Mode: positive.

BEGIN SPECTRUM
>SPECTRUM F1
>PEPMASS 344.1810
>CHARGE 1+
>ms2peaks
344.1815 ... 16 = C15H26N3O6+ precursor
300.2036 ... 3
247.1290 ... 19 = C10H19N2O5+
245.1132 ... 4
231.0977 ... 4 = C9H15N2O5+
227.1028 ... 4 = C10H15N2O4+
211.1077 ... 4
198.1321 ... 3
197.1285 ... 49 = C10H17N2O2+
197.0922 ... 8 = C9H13N2O3+
170.1369 ... 5
169.1336 ... 100 = C9H17N2O+
148.0605 ... 8 = C5H10NO4+
116.0707 ... 9 = C5H10NO2+
END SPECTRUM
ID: Tentatively Pro-Val-Glu, CC(C)C(NC(=O)C1CCCN1)C(=O)NC(CCC(=O)O)C(=O)O or a related isomer (C15H25N3O6, [M+H]+). (p = 0.51). Observed at 36 s.

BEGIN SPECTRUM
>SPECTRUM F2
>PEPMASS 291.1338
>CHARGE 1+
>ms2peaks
291.1340 ... 100 = C15H19N2O4+ precursor
249.0847 ... 11
247.1092 ... 6
245.1496 ... 8
245.0923 ... 35 = C13H13N2O3+
201.1023 ... 7 = C12H13N2O+
194.0812 ... 15 = C10H12NO3+
183.1129 ... 5 = C9H15N2O2+
181.0973 ... 6 = C9H13N2O2+
160.0758 ... 13 = C10H10NO+
158.0601 ... 4 = C10H8NO+
148.0757 ... 10 = C9H10NO+
146.0447 ... 6 = C5H8NO4+
112.0757 ... 5 = C6H10NO+
END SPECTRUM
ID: Ion C15H19N2O4+, likely [M+H]+ of C15H18N2O4; structure open. (p = 0.78). Observed at 37 s.
Chance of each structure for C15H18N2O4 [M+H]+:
2-(butanoylamino)-3-(5-hydroxy-1H-indol-3-yl)propanoic acid, CCCC(=O)NC(Cc1c[nH]c2ccc(O)cc12)C(=O)O, p=0.43
not listed, p=0.57

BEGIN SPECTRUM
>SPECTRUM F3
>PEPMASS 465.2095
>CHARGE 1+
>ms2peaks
465.2095 ... 100 = C20H29N6O7+ precursor
448.1829 ... 4 = C20H26N5O7+
422.2238 ... 8
421.2195 ... 66 = C19H29N6O5+
404.1929 ... 16 = C19H26N5O5+
362.1713 ... 10 = C18H24N3O5+
302.1458 ... 11 = C11H20N5O5+
265.1184 ... 12 = C13H17N2O4+
258.1562 ... 22 = C10H20N5O3+
223.1191 ... 4 = C10H15N4O2+
183.1241 ... 13 = C8H15N4O+
180.0768 ... 4 = C8H10N3O2+
141.1023 ... 14 = C7H13N2O+
129.1022 ... 4 = C6H13N2O+
END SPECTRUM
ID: Ion C20H29N6O7+, likely [M+H]+ of C20H28N6O7; structure open. (p = 0.89). Observed at 38 s.

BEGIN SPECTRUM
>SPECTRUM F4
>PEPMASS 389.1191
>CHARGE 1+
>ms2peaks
389.1193 ... 100 = C15H21N2O10+ precursor
268.8905 ... 9
255.0972 ... 9 = C11H15N2O5+
243.1344 ... 7 = C11H19N2O4+
225.1237 ... 5 = C11H17N2O3+
215.1392 ... 15
209.1288 ... 5 = C11H17N2O2+
199.1441 ... 5
189.1599 ... 8
147.0764 ... 9 = C5H11N2O3+
130.0499 ... 8 = C5H8NO3+
129.1021 ... 12 = C6H13N2O+
116.0706 ... 9 = C5H10NO2+
111.0553 ... 23 = C5H7N2O+
END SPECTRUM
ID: Ion C15H21N2O10+, likely [M+H]+ of C15H20N2O10; structure open. This scan alone may not settle the call. (p = 0.73). Observed at 38 s.

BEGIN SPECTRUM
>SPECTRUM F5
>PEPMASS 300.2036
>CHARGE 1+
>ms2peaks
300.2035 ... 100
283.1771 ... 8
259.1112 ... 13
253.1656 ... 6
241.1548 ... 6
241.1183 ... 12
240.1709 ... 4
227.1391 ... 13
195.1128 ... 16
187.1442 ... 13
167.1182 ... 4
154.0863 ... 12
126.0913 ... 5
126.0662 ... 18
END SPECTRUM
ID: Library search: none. Candidate ion formulas, none certain: C13H26N5O3+ (score 0.77, explains 87%). Top candidate: [M+H]+ of C13H25N5O3. Under C13H26N5O3+: fragments: 283.1771 C13H23N4O3+, 253.1656 C12H21N4O2+, 241.1548 C12H21N2O3+, 240.1709 C12H22N3O2+, 227.1391 C11H19N2O3+, 195.1128 C10H15N2O2+, 187.1442 C9H19N2O2+, 167.1182 C9H15N2O+, 154.0863 C8H12NO2+, 126.0913 C7H12NO+, 126.0662 C5H8N3O+. Neutral losses: NH3 to 283.1771. Observed at 39 s.

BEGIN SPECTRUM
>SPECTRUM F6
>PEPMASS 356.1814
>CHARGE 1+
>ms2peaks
356.1815 ... 41 = C16H26N3O6+ precursor
315.0642 ... 10
289.0481 ... 15
271.0376 ... 8
259.1291 ... 38 = C11H19N2O5+
241.1186 ... 10 = C11H17N2O4+
239.1028 ... 55 = C11H15N2O4+
224.0780 ... 100
211.1078 ... 20 = C10H15N2O3+
209.1286 ... 12 = C11H17N2O2+
183.1129 ... 52 = C9H15N2O2+
178.0725 ... 16
153.1387 ... 8 = C9H17N2+
130.0863 ... 10 = C6H12NO2+
END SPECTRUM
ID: Ion C16H26N3O6+, likely [M+H]+ of C16H25N3O6; structure open. (p = 0.98). Observed at 43 s.

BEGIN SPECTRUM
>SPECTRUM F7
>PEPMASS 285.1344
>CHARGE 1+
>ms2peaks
285.1347 ... 100 = C15H17N4O2+ precursor
268.1082 ... 7 = C15H14N3O2+
258.1436 ... 1
257.1398 ... 15 = C14H17N4O+
244.9511 ... 4
240.1134 ... 2 = C14H14N3O+
213.1218 ... 1
212.1183 ... 12 = C13H14N3+
197.0920 ... 1
166.0612 ... 10 = C7H8N3O2+
142.1227 ... 1
138.0662 ... 1 = C6H8N3O+
120.0807 ... 3 = C8H10N+
110.0713 ... 15 = C5H8N3+
END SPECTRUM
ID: Tentatively CYCLO(-HIS-PHE), O=C1NC(Cc2cnc[nH]2)C(=O)NC1Cc1ccccc1 or a related isomer (C15H16N4O2, [M+H]+). Likely class: Carboxylic acids and derivatives. (p = 0.65). Observed at 54 s.
Chance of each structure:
CYCLO(-HIS-PHE), O=C1NC(Cc2cnc[nH]2)C(=O)NC1Cc1ccccc1 as [M+H]+, p=0.65
Phe-his, NC(Cc1ccccc1)C(=O)NC(Cc1cnc[nH]1)C(=O)O as [M+H-H2O]+, p=0.07
not listed, p=0.28

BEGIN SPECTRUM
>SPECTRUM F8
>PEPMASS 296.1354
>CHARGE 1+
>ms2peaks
296.1354 ... 40 = C12H18N5O4+ precursor
165.0965 ... 4
164.0931 ... 100 = C7H10N5+
162.0914 ... 4
148.0605 ... 5 = C5H10NO4+
121.0841 ... 4
120.0808 ... 23 = C8H10N+
END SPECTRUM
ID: Tentatively n6-ethyladenosine, CCNc1ncnc2c1ncn2C1OC(CO)C(O)C1O or a related isomer (C12H17N5O4, [M+H]+). Likely class: Purine nucleosides. (p = 0.67). Observed at 57 s.
Chance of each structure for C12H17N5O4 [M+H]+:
N6,N6-Dimethyladenosine, CN(C)c1ncnc2c1ncn2C1OC(CO)C(O)C1O, p=0.16
n6-ethyladenosine, CCNc1ncnc2c1ncn2C1OC(CO)C(O)C1O, p=0.03
not listed, p=0.81

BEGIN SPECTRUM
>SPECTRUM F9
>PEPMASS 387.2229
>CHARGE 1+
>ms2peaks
387.2218 ... 39 = C17H31N4O6+ precursor
344.2377 ... 14
343.2341 ... 100 = C16H31N4O4+
326.2075 ... 63 = C16H28N3O4+
230.1500 ... 14 = C10H20N3O3+
215.1389 ... 10 = C10H19N2O3+
213.1234 ... 11 = C10H17N2O3+
212.1397 ... 11 = C10H18N3O2+
195.1130 ... 8 = C10H15N2O2+
167.1182 ... 7 = C9H15N2O+
167.0817 ... 10 = C8H11N2O2+
155.1179 ... 48 = C8H15N2O+
127.1230 ... 20 = C7H15N2+
110.0965 ... 27 = C7H12N+
END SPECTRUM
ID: Ion C17H31N4O6+, likely [M+H]+ of C17H30N4O6; structure open. This scan alone may not settle the call. (p = 0.76). Observed at 60 s.

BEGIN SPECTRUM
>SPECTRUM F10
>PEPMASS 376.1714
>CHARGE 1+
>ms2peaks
358.1602 ... 17 = C15H24N3O7+
340.1508 ... 14 = C15H22N3O6+
312.1555 ... 85 = C14H22N3O5+
294.1449 ... 88 = C14H20N3O4+
266.1503 ... 17 = C13H20N3O3+
247.1289 ... 59 = C10H19N2O5+
245.0772 ... 28 = C9H13N2O6+
227.0664 ... 45 = C9H11N2O5+
217.0821 ... 53 = C8H13N2O5+
209.0557 ... 58
201.1234 ... 33 = C9H17N2O3+
199.0715 ... 24 = C8H11N2O4+
181.0608 ... 34 = C8H9N2O3+
132.1020 ... 100 = C6H14NO2+
END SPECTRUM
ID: Tentatively Asp-Glu-Ile, CCC(C)C(NC(=O)C(CCC(=O)O)NC(=O)C(N)CC(=O)O)C(=O)O or a related isomer (C15H25N3O8, [M+H]+). (p = 0.50). Observed at 60 s.

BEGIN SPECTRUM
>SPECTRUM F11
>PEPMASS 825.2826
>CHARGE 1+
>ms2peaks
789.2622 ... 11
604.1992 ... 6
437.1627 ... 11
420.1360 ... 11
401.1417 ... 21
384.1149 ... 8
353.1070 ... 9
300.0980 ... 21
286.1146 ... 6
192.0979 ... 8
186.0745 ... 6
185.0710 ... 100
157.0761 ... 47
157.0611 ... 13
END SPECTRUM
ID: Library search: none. No formula scored well. Neutral losses: 2 H2O to 789.2622. Small ions: 157.0761 C10H9N2+, 157.0611 C6H9N2O3+. Observed at 62 s.

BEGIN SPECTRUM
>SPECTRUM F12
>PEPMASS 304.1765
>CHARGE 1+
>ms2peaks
304.1768 ... 100 = C15H22N5O2+ precursor
287.1502 ... 16 = C15H19N4O2+
247.1289 ... 4
246.1322 ... 4
245.1285 ... 54 = C14H17N2O2+
244.1445 ... 5 = C14H18N3O+
240.1344 ... 3
217.1337 ... 4 = C13H17N2O+
201.1233 ... 2
187.1441 ... 5 = C9H19N2O2+
173.0557 ... 6
146.0811 ... 2
132.1019 ... 5 = C6H14NO2+
127.0502 ... 2 = C5H7N2O2+
END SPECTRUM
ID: Tentatively N=C(N)NCCCC1NC(=O)C(Cc2ccccc2)NC1=O or a related isomer (C15H21N5O2, [M+H]+). Likely class: Carboxylic acids and derivatives. (p = 0.64). Observed at 63 s.
Chance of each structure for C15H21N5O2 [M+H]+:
N=C(N)NCCCC1NC(=O)C(Cc2ccccc2)NC1=O, p=0.64
not listed, p=0.36

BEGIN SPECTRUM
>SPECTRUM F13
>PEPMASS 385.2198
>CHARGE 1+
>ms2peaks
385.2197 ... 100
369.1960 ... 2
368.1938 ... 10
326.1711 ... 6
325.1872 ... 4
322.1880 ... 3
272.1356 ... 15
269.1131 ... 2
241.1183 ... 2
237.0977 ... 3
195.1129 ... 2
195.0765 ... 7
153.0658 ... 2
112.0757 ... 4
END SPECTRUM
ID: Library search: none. No formula scored well. Neutral losses: NH3 to 368.1938. Small ions: 153.0658 C7H9N2O2+, 112.0757 C6H10NO+. Observed at 75 s.

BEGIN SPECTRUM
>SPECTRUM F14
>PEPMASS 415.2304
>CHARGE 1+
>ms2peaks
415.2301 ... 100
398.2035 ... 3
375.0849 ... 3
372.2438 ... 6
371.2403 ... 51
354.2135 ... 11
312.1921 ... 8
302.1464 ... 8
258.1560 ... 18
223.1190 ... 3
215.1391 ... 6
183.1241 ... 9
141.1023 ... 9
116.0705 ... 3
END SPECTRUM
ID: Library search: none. Candidate ion formulas, none certain: C17H31N6O6+ (score 0.60, explains 91%). Top candidate: [M+H]+ of C17H30N6O6. Under C17H31N6O6+: fragments: 398.2035 C17H28N5O6+, 371.2403 C16H31N6O4+, 354.2135 C16H28N5O4+, 312.1921 C15H26N3O4+, 302.1464 C11H20N5O5+, 258.1560 C10H20N5O3+, 223.1190 C10H15N4O2+, 215.1391 C10H19N2O3+, 183.1241 C8H15N4O+, 141.1023 C7H13N2O+, 116.0705 C5H10NO2+. Neutral losses: CO2 to 371.2403. Observed at 82 s.

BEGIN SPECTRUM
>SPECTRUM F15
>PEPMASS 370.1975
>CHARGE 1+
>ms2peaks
370.1974 ... 45 = C17H28N3O6+ precursor
329.0430 ... 22
301.0483 ... 19
283.0379 ... 7
273.1446 ... 35 = C12H21N2O5+
259.0379 ... 7
224.1475 ... 8
223.1443 ... 87 = C12H19N2O2+
197.0922 ... 21 = C9H13N2O3+
196.1526 ... 7
195.1492 ... 86 = C11H19N2O+
173.0922 ... 18 = C7H13N2O3+
167.1544 ... 100 = C10H19N2+
116.0707 ... 39 = C5H10NO2+
END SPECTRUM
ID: Ion formula probably C17H28N3O6+. (p = 0.61). Observed at 83 s.

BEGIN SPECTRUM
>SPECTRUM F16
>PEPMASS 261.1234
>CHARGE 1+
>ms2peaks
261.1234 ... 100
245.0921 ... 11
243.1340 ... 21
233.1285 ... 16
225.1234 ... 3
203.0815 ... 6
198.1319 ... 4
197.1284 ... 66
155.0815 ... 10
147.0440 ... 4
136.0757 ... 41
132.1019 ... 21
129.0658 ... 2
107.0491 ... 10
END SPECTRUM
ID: The ion is C14H17N2O3+. Observed at 84 s.

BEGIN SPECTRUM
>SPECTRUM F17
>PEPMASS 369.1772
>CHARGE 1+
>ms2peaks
351.1666 ... 10 = C16H23N4O5+
273.1446 ... 7 = C12H21N2O5+
270.1082 ... 8 = C11H16N3O5+
268.0144 ... 9
254.1136 ... 17 = C11H16N3O4+
223.1442 ... 15 = C12H19N2O2+
198.0953 ... 4
197.0921 ... 59 = C9H13N2O3+
195.1492 ... 14 = C11H19N2O+
173.0921 ... 51 = C7H13N2O3+
169.1336 ... 4 = C9H17N2O+
167.1543 ... 16 = C10H19N2+
127.0866 ... 8 = C6H11N2O+
116.0706 ... 100 = C5H10NO2+
END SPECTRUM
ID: Ion formula probably C16H25N4O6+. (p = 0.85). Observed at 93 s.

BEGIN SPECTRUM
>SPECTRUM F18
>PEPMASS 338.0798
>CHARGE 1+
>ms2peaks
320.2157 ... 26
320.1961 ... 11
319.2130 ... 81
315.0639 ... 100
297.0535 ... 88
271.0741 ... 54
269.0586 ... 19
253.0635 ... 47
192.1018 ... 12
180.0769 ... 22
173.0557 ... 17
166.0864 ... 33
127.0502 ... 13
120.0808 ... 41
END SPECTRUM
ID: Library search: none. No formula scored well. Small ions: 173.0557 C6H9N2O4+, 127.0502 C5H7N2O2+, 120.0808 C8H10N+. Observed at 96 s.

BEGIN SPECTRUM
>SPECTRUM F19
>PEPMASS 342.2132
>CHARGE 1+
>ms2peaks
342.2133 ... 75 = C15H28N5O4+ precursor
324.2046 ... 15 = C15H26N5O3+
297.1544 ... 55
278.8884 ... 13
251.1489 ... 24
211.1440 ... 35 = C11H19N2O2+
200.1393 ... 34 = C9H18N3O2+
191.0913 ... 14
177.1120 ... 27
175.0966 ... 21 = C8H15O4+
147.0653 ... 14 = C6H11O4+
133.0859 ... 42
131.0703 ... 26 = C6H11O3+
103.0390 ... 100 = C4H7O3+
END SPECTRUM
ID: The ion is C15H28N5O4+. This scan alone may not settle the call. (p = 0.91). Observed at 100 s.

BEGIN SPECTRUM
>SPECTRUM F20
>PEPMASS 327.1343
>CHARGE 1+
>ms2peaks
327.1342 ... 25 = C18H19N2O4+ precursor
299.1391 ... 19 = C17H19N2O3+
254.1176 ... 8 = C16H16NO2+
229.1548 ... 5
221.0922 ... 20 = C11H13N2O3+
209.1286 ... 8
209.0922 ... 5 = C10H13N2O3+
181.1336 ... 6
181.0972 ... 6 = C9H13N2O2+
153.1387 ... 7
137.0791 ... 6
136.0758 ... 100 = C8H10NO+
107.0492 ... 12 = C7H7O+
103.0390 ... 6 = C4H7O3+
END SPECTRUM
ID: Tentatively O=C1NC(Cc2ccc(O)cc2)C(=O)NC1Cc1ccc(O)cc1 or a related isomer (C18H18N2O4, [M+H]+). (p = 0.68). Observed at 104 s.
Chance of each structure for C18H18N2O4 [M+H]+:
O=C1NC(Cc2ccc(O)cc2)C(=O)NC1Cc1ccc(O)cc1, p=0.68
not listed, p=0.32

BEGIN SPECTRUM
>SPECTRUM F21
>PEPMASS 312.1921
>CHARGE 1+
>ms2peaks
312.1916 ... 14 = C15H26N3O4+ precursor
248.9001 ... 2
215.1393 ... 3
199.1077 ... 5 = C9H15N2O3+
198.1321 ... 3
197.1284 ... 55 = C10H17N2O2+
195.0764 ... 2
170.1370 ... 6
169.1336 ... 100 = C9H17N2O+
116.0706 ... 26 = C5H10NO2+
END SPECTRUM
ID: Tentatively Pro-Val-Pro, CC(C)C(NC(=O)C1CCCN1)C(=O)N1CCCC1C(=O)O or a related isomer (C15H25N3O4, [M+H]+). Likely class: Carboxylic acids and derivatives. (p = 0.52). Observed at 110 s.
Chance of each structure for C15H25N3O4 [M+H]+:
Pro-Val-Pro, CC(C)C(NC(=O)C1CCCN1)C(=O)N1CCCC1C(=O)O, p=0.30
Val-pro-pro, CC(C)C(N)C(=O)N1CCCC1C(=O)N1CCCC1C(=O)O, p=0.11
not listed, p=0.59

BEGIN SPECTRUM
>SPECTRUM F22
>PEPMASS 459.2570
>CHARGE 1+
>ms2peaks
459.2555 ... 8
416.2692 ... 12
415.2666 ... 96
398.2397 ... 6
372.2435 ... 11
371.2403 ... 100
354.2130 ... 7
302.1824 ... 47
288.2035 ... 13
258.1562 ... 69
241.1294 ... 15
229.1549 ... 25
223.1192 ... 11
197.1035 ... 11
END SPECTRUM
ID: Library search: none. No formula scored well. Neutral losses: CO2 to 415.2666. Observed at 113 s.

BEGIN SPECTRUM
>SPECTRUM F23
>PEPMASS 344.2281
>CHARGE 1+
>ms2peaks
328.2049 ... 4
327.2014 ... 32 = C14H31O8+
283.1750 ... 6 = C12H27O7+ from *OCCOCCOCCOCCOCCOCCO
239.1490 ... 5 = C10H23O6+ from *OCCOCCOCCOCCOCCO
221.1385 ... 4
201.1234 ... 7
199.1076 ... 2
177.1122 ... 26 = C8H17O4+ from *CCOCCOCCOCCO
134.0892 ... 4
133.0860 ... 100 = C6H13O3+ from *CCOCCOCCO
116.0706 ... 9
114.0662 ... 2
END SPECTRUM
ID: Likely heptaethylene glycol, OCCOCCOCCOCCOCCOCCOCCO (C14H30O8, [M+NH4]+). Likely class: Organooxygen compounds. (p = 0.80). Observed at 117 s.
Chance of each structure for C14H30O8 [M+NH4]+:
heptaethylene glycol, OCCOCCOCCOCCOCCOCCOCCO, p=0.80
not listed, p=0.20

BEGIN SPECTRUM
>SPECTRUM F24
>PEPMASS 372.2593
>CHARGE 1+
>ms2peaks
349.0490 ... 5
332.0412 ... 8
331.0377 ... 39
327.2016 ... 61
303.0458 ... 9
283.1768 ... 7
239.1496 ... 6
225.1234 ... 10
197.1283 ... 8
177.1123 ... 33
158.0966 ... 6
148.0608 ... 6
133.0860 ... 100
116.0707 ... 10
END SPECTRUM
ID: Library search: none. No formula scored well. Neutral losses: C2H7N to 327.2016. Small ions: 158.0966 C11H12N+, 148.0608 C5H10NO4+, 133.0860 C6H13O3+, 116.0707 C5H10NO2+. Observed at 118 s.

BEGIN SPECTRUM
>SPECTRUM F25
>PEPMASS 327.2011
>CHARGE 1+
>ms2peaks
327.2021 ... 4 = C14H31O8+ precursor
281.1497 ... 10
239.1389 ... 17
215.1389 ... 8
213.1232 ... 7
211.1442 ... 4
197.0919 ... 4
183.1494 ... 6
179.0814 ... 3
177.1122 ... 15 = C8H17O4+
136.0757 ... 5
134.0892 ... 4
133.0860 ... 100 = C6H13O3+
116.0707 ... 7
END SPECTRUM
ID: [M+H]+ of C14H30O8; best candidate, uncertain: heptaethylene glycol, OCCOCCOCCOCCOCCOCCOCCO. Likely class: Organooxygen compounds. (p = 0.62). Observed at 118 s.
Chance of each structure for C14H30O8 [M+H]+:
heptaethylene glycol, OCCOCCOCCOCCOCCOCCOCCO, p=0.62
not listed, p=0.38

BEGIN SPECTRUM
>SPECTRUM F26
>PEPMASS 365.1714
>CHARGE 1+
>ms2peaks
365.1709 ... 89 = C18H25N2O6+ precursor
347.1587 ... 7
329.1494 ... 38 = C18H21N2O4+
306.1526 ... 7
305.1496 ... 100 = C16H21N2O4+
301.0304 ... 7
268.1182 ... 13 = C13H18NO5+
263.1391 ... 28 = C14H19N2O3+
172.0968 ... 64 = C8H14NO3+
171.0766 ... 8 = C7H11N2O3+
166.0863 ... 16 = C9H12NO2+
164.0706 ... 10 = C9H10NO2+
120.0808 ... 13 = C8H10N+
112.0757 ... 64 = C6H10NO+
END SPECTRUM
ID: Ion formula probably C18H25N2O6+. This scan alone may not settle the call. (p = 0.75). Observed at 120 s.

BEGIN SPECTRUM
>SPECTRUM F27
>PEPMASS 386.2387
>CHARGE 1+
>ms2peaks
341.1807 ... 36 = C14H29O9+
295.1756 ... 10 = C13H27O7+
235.1176 ... 13
209.1385 ... 8 = C9H21O5+
207.1228 ... 17 = C9H19O5+
191.0915 ... 9 = C8H15O5+
178.0863 ... 30 = C10H12NO2+
177.1121 ... 18 = C8H17O4+
175.0965 ... 13 = C8H15O4+
147.0652 ... 18 = C6H11O4+
133.0859 ... 65 = C6H13O3+
131.0703 ... 15 = C6H11O3+
116.0706 ... 10
103.0390 ... 100 = C4H7O3+
END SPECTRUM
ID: Ion formula probably C16H36NO9+. (p = 0.75). Observed at 121 s.

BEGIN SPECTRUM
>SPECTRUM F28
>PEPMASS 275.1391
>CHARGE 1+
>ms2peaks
275.1390 ... 100 = C15H19N2O3+ precursor
229.1351 ... 1
228.1232 ... 2
211.9406 ... 2
211.9306 ... 1
202.0862 ... 3 = C12H12NO2+
201.1387 ... 3 = C13H17N2+
193.9300 ... 5
182.1176 ... 1 = C10H16NO2+
178.0862 ... 11 = C10H12NO2+
144.1018 ... 1 = C7H14NO2+
132.0808 ... 7 = C9H10N+
130.0648 ... 1 = C9H8N+
113.9637 ... 1
END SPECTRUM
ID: Ion C15H19N2O3+, likely [M+H]+ of C15H18N2O3; structure open. Likely class: Carboxylic acids and derivatives. (p = 0.78). Observed at 125 s.

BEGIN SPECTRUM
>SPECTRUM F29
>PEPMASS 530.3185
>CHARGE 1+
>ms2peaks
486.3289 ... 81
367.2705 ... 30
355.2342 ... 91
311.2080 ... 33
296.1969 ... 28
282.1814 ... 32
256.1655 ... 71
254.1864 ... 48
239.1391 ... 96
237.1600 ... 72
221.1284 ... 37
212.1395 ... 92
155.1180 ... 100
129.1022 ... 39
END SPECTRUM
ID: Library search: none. Candidate ion formulas, none certain: C24H44N5O8+ (score 0.11, explains 97%). Neutral losses: CO2 to 486.3289. Small ions: 155.1180 C8H15N2O+, 129.1022 C6H13N2O+. Observed at 132 s.

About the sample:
Source: Pedobacter sp. CF074
MS platform: Q Exactive
Strain: Pedobacter sp. CF074
Material: culture supernatant
Method: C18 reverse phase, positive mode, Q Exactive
Medium: R2A
Extract: methanol-water (1:1)
Study: Populus trees 153 microbial isolates
